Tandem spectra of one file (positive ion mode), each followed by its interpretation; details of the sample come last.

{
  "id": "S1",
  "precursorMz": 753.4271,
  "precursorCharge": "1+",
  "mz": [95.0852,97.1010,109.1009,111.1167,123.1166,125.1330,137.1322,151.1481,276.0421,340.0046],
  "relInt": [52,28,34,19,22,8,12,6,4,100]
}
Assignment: Fragments with one fitting formula: 151.1481 C11H19+, 137.1322 C10H17+, 125.1330 C9H17+, 123.1166 C9H15+, 111.1167 C8H15+, 109.1009 C8H13+, 97.1010 C7H13+, 95.0852 C7H11+. RT = 64.2 min

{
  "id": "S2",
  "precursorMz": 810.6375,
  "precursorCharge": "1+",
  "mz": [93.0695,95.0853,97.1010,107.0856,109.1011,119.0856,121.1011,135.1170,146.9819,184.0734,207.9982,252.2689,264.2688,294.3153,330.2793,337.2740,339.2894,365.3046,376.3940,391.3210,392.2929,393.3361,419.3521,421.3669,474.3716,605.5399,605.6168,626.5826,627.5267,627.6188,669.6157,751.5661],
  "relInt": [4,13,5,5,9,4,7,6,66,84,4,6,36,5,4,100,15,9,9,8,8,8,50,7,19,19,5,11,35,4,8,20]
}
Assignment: Ion formula probably C47H89NO7P+. RT = 64.1 min.
Peaks: 93.0695: C7H9+; 95.0853: C7H11+; 97.1010: C7H13+; 107.0856: C8H11+; 109.1011: C8H13+; 119.0856: C9H11+; 121.1011: C9H13+; 135.1170: C10H15+; 184.0734: C5H15NO4P+; 252.2689: C17H34N+; 264.2688: C18H34N+; 294.3153: C20H40N+; 330.2793: C22H36NO+; 337.2740: C21H37O3+; 339.2894: C21H39O3+; 365.3046: C23H41O3+; 376.3940: C26H50N+; 391.3210: C25H43O3+; 392.2929: C20H43NO4P+; 393.3361: C25H45O3+; 419.3521: C27H47O3+; 421.3669: C27H49O3+; 474.3716: C26H53NO4P+; 669.6157: C45H81O3+; 751.5661: C44H80O7P+ (loss of C3H9N)

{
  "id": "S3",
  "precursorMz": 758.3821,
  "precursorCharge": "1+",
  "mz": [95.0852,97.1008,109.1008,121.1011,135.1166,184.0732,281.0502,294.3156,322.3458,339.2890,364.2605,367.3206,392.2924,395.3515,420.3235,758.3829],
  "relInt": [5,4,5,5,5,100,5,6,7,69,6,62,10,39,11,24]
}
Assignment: Fragments with one fitting formula: 121.1011 C9H13+, 95.0852 C7H11+. RT = 64.2 min

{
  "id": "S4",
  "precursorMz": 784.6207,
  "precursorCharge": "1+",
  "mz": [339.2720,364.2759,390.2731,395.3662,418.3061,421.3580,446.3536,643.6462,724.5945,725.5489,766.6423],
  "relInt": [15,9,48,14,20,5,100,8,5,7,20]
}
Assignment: [M+H]+ of PE O-40:3, C45H86NO7P. A better scan would help confirm this. RT = 63.2 min.
Peaks: 395.3662: C29H47+; 418.3061: C22H45NO4P+; 725.5489: C42H78O7P+ (loss of C3H9N)

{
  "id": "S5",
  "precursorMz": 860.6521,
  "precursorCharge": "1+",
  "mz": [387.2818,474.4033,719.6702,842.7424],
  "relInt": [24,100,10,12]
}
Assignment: The ion is C51H91NO7P+. A better scan would help confirm this. RT = 63.8 min

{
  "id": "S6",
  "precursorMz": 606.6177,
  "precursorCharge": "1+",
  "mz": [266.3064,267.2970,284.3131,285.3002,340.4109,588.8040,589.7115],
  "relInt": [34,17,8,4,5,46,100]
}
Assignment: The ion is C40H80NO2+. A better scan would help confirm this. Much of the strong signal is not assigned to this ion. RT = 64.2 min

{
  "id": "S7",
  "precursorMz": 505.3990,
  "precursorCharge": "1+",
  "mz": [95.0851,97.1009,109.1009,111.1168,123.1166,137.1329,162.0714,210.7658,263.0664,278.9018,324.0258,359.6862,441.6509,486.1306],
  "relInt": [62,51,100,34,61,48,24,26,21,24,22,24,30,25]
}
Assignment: Ion formula probably C30H53N2O4+. RT = 63.3 min.
Peaks: 95.0851: C7H11+; 97.1009: C7H13+; 109.1009: C8H13+; 111.1168: C8H15+; 123.1166: C9H15+; 137.1329: C10H17+

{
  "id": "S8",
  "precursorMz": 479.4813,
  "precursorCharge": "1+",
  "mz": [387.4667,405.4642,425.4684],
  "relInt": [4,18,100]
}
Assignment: Ion formula probably C32H63O2+. A better scan would help confirm this. RT = 63.9 min

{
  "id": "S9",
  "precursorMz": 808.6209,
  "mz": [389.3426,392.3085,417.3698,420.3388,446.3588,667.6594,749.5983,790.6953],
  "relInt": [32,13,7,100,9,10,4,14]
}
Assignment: Ion formula probably C47H87NO7P+. A better scan would help confirm this. RT = 62.9 min.
Peaks: 389.3426: C26H45O2+

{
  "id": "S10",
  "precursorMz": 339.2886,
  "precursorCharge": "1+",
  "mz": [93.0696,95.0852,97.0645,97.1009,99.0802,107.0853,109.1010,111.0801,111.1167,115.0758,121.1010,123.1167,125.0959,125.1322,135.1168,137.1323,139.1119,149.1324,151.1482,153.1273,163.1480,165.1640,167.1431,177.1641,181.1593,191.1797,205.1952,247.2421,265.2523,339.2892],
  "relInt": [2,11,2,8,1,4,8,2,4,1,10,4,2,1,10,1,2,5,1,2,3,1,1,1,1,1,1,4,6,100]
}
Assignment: Likely formula C21H40O4 ([M+H-H2O]+, ion C21H39O3+). RT = 63.6 min.
Peaks: 93.0696: C7H9+; 95.0852: C7H11+; 97.0645: C6H9O+; 97.1009: C7H13+; 99.0802: C6H11O+; 107.0853: C8H11+; 109.1010: C8H13+; 111.0801: C7H11O+; 111.1167: C8H15+; 115.0758: C6H11O2+; 121.1010: C9H13+; 123.1167: C9H15+; 125.0959: C8H13O+; 125.1322: C9H17+; 135.1168: C10H15+; 137.1323: C10H17+; 139.1119: C9H15O+; 149.1324: C11H17+; 151.1482: C11H19+; 153.1273: C10H17O+; 163.1480: C12H19+; 165.1640: C12H21+; 167.1431: C11H19O+; 177.1641: C13H21+; 181.1593: C12H21O+; 191.1797: C14H23+; 205.1952: C15H25+; 247.2421: C18H31+ (loss of C3H8O3); 265.2523: C18H33O+ (loss of C3H6O2); 339.2892: C21H39O3+ (precursor)

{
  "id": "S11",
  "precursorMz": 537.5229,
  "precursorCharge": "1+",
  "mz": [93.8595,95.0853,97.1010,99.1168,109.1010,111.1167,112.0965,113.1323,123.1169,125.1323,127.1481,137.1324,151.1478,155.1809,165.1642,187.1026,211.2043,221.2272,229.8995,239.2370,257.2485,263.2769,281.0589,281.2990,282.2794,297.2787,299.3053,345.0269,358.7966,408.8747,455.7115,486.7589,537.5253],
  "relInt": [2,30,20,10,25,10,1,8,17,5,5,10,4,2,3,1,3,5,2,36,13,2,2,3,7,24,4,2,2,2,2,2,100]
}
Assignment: Ion formula probably C35H69O3+. Another ion of the same compound would help confirm this. RT = 63.4 min.
Peaks: 95.0853: C7H11+; 97.1010: C7H13+; 99.1168: C7H15+; 109.1010: C8H13+; 111.1167: C8H15+; 113.1323: C8H17+; 123.1169: C9H15+; 125.1323: C9H17+; 127.1481: C9H19+; 137.1324: C10H17+; 151.1478: C11H19+; 165.1642: C12H21+; 221.2272: C16H29+; 239.2370: C16H31O+; 297.2787: C19H37O2+; 537.5253: C35H69O3+ (precursor)

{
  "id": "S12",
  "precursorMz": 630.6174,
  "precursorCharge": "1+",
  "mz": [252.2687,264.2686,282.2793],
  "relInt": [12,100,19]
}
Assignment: A weak lead: Cer 42:2;O2, C42H81NO3, [M+H-H2O]+. RT = 63.9 min.
Peaks: 252.2687: C17H34N+; 264.2686: C18H34N+; 282.2793: C18H36NO+

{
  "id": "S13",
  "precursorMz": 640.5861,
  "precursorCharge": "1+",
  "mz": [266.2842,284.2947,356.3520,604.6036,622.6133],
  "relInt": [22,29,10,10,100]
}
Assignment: The ion is C39H78NO5+. Much of the strong signal is not assigned to this ion. RT = 63.5 min

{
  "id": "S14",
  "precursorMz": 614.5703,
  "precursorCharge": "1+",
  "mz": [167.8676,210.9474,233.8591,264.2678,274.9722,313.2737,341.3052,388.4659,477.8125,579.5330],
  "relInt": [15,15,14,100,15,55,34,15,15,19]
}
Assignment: The ion is C37H76NO5+. Likely class: Glycerolipids. A better scan would help confirm this. RT = 63.4 min.
Peaks: 264.2678: C18H34N+; 313.2737: C19H37O3+; 341.3052: C21H41O3+; 579.5330: C37H71O4+ (loss of H2O + NH3)

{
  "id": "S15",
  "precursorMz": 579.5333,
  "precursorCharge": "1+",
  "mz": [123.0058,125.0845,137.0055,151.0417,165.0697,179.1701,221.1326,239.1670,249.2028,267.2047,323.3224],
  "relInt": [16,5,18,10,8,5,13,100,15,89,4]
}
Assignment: The ion is C37H71O4+. A better scan would help confirm this. RT = 63.4 min

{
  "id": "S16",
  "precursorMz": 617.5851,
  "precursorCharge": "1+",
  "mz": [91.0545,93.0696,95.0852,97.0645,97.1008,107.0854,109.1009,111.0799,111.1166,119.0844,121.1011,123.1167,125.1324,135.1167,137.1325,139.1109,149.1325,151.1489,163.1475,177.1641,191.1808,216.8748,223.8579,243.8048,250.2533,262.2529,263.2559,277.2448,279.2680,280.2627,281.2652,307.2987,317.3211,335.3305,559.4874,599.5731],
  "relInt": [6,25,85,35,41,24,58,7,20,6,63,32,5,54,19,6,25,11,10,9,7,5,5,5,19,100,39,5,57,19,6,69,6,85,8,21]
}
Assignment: Fragments with one fitting formula: 163.1475 C12H19+, 149.1325 C11H17+, 137.1325 C10H17+, 135.1167 C10H15+, 125.1324 C9H17+, 123.1167 C9H15+, 121.1011 C9H13+, 111.1166 C8H15+, 109.1009 C8H13+, 107.0854 C8H11+, 97.1008 C7H13+, 97.0645 C6H9O+, 95.0852 C7H11+, 93.0696 C7H9+, 91.0545 C7H7+. RT = 63.3 min

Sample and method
Species: Homo sapiens
MS platform: LTQ Orbitrap Velos
Study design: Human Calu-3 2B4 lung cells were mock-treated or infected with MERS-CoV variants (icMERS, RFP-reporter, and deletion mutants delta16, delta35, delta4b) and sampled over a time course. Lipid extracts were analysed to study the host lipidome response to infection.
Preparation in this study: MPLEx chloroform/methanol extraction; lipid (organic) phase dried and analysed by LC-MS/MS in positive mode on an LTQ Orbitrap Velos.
Run details: material: Calu-3 2B4 cells; time: 7 hours; treatment: MERS-CoV expressing RFP infection; method: lipidomics, positive mode
Dataset: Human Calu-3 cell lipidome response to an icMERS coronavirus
